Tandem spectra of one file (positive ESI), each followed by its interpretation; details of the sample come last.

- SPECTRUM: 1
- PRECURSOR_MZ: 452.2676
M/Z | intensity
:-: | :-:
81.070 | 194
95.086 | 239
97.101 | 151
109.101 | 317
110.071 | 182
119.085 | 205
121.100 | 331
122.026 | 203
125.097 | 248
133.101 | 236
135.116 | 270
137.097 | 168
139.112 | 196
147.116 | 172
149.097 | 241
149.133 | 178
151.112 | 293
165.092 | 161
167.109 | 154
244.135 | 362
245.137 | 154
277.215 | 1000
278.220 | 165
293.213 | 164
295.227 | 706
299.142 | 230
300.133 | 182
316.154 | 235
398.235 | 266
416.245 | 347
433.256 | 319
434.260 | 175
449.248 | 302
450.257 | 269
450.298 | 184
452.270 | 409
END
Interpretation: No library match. Formula candidates: C21H42NO7S+, score 0.38. Neutral losses: H2O to 434.260, 2 H2O to 416.245, 3 H2O to 398.235. Low-mass fragments fit 149.133 C11H17+, 137.097 C9H13O+, 133.101 C10H13+, 125.097 C8H13O+, 97.101 C7H13+, 95.086 C7H11+, 81.070 C6H9+. Retention 4.1 min.

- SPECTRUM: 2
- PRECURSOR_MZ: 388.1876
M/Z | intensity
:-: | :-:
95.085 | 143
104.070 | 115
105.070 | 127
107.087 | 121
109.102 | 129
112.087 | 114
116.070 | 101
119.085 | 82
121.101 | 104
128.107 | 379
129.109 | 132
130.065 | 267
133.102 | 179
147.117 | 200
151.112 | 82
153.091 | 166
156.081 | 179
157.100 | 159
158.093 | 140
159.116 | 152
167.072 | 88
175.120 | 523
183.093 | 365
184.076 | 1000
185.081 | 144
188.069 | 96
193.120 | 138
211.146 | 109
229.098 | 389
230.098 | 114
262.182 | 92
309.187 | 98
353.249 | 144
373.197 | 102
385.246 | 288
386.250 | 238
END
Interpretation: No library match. Formula candidates: C20H26N3O5+, score 0.26. Low-mass fragments fit 156.081 C11H10N+, 147.117 C11H15+, 133.102 C10H13+, 130.065 C9H8N+, 119.085 C9H11+, 116.070 C5H10NO2+, 109.102 C8H13+, 105.070 C8H9+, 104.070 C4H10NO2+, 95.085 C7H11+. Often a marker: 130.065 (indole methylene); isomers are possible. Retention 4.2 min.

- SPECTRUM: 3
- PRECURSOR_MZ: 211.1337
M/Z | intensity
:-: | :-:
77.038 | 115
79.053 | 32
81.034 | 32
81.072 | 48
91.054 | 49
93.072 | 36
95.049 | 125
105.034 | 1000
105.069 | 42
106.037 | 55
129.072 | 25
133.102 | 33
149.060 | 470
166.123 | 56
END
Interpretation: C12H19O3+; most likely C12H18O3 as [M+H]+. No structure assigned. Retention 4.3 min.
Peak formulas, by exact mass: 149.060 C9H9O2+ (loss of C3H10O); 105.069 C8H9+ (loss of C4H10O3); 105.034 C7H5O+ (loss of C5H14O2); 95.049 C6H7O+ (loss of C6H12O2); 91.054 C7H7+ (loss of C5H12O3); 77.038 C6H5+ (loss of C6H14O3)

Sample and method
Organism or sample type: Homo sapiens
Instrument: maXis
Preparation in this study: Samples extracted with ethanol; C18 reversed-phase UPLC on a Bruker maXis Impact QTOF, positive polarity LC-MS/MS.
Method: C18 RP-UPLC maXis Impact positive mode
Clinical group: healthy late preterm infant
Material: feces
Tags: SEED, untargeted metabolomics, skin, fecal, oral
